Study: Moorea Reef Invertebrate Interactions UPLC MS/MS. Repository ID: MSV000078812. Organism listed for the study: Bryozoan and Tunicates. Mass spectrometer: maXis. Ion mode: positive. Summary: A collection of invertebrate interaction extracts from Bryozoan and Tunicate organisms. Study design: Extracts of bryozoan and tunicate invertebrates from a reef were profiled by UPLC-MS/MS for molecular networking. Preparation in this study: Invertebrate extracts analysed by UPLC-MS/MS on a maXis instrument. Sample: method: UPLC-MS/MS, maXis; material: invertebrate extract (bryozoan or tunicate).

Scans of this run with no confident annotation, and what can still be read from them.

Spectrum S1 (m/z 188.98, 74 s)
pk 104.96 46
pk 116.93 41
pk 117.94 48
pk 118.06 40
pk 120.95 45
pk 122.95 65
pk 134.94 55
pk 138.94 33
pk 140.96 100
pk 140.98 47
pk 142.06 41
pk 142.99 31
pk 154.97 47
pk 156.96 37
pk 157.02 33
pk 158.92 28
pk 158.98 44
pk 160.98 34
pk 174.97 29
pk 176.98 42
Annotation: Likely inorganic or metal-containing ion.

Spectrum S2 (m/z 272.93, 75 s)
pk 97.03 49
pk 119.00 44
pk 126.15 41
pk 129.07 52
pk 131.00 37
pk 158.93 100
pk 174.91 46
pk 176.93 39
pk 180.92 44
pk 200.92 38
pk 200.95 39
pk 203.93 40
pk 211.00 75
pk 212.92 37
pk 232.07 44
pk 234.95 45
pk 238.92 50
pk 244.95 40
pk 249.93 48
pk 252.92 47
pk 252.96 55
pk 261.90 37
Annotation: Likely inorganic or metal-containing ion.

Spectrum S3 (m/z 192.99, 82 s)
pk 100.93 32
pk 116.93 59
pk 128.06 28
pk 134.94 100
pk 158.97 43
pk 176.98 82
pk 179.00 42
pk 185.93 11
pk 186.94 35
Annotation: Likely inorganic or metal-containing ion.

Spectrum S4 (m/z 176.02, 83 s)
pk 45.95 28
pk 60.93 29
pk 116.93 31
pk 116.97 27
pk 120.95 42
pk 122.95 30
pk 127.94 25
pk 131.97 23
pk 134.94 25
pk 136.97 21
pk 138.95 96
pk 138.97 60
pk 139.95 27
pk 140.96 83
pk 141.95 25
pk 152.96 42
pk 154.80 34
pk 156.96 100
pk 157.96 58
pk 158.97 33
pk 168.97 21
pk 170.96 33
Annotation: Likely inorganic or metal-containing ion.

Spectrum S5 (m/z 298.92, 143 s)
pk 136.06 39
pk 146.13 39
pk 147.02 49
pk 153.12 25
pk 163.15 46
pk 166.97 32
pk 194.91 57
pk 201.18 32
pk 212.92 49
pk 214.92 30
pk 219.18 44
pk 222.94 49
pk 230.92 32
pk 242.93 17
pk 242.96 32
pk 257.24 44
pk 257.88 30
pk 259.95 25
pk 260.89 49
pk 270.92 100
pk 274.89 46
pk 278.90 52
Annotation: Likely inorganic or metal-containing ion.

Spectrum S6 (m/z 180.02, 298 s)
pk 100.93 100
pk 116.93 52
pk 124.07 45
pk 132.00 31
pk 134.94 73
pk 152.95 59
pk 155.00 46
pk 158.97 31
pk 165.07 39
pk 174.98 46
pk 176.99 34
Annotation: Likely inorganic or metal-containing ion.

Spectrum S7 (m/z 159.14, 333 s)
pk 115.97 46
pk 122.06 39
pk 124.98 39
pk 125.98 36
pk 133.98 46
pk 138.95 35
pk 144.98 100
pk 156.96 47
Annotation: Tentative composition C9H19O2+.

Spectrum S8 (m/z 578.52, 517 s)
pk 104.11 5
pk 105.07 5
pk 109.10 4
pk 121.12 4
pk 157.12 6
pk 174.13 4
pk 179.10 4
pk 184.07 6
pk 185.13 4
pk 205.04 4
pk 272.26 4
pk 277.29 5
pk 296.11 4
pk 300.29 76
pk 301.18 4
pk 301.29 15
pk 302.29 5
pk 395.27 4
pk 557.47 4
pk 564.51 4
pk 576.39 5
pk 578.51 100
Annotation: Tentative composition C34H69NNaO4+. This ion alone may not settle the call.

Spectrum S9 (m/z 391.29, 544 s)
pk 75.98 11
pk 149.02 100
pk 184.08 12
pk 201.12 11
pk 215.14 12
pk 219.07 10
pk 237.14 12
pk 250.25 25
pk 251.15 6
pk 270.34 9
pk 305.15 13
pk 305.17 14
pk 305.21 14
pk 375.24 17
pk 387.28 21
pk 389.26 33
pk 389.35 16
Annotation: Tentative composition C24H39O4+. This scan alone may not settle the call.

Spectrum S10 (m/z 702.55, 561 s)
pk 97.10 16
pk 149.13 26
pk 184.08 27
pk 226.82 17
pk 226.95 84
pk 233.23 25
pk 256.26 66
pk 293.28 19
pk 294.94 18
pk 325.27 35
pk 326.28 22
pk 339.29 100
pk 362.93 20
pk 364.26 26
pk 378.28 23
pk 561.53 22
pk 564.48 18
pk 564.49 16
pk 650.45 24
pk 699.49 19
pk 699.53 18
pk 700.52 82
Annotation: Tentative composition C39H77NO7P+.

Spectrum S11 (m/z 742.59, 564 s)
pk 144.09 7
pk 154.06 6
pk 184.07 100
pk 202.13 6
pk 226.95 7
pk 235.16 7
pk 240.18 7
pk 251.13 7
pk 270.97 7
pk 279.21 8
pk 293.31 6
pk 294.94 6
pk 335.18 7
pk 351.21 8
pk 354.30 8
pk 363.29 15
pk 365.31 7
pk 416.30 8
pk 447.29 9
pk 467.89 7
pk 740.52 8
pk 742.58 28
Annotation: Tentative composition C41H81N3O6P+.

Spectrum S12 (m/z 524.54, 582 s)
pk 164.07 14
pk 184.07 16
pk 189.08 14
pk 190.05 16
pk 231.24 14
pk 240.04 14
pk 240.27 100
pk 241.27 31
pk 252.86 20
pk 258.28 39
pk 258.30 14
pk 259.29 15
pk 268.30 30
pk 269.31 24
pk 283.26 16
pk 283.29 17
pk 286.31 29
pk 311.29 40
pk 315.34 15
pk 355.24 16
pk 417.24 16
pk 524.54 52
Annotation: Tentative composition C34H70NO2+. This scan alone may not settle the call.

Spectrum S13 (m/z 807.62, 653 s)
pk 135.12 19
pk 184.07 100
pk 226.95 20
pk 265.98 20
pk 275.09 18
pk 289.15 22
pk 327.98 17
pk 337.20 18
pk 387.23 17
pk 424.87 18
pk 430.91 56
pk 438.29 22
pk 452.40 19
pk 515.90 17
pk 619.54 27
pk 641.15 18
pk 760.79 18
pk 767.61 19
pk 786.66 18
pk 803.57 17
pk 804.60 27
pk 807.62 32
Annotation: A weak lead: PS O-37:1, C43H84NO9P, [M+NH4]+.

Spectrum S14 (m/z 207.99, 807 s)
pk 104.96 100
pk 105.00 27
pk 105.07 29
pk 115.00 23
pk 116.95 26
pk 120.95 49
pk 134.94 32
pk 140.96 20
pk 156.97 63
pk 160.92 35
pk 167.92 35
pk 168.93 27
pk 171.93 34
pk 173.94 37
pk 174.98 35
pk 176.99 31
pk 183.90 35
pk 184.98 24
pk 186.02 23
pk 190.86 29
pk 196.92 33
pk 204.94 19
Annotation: Likely inorganic or metal-containing ion.
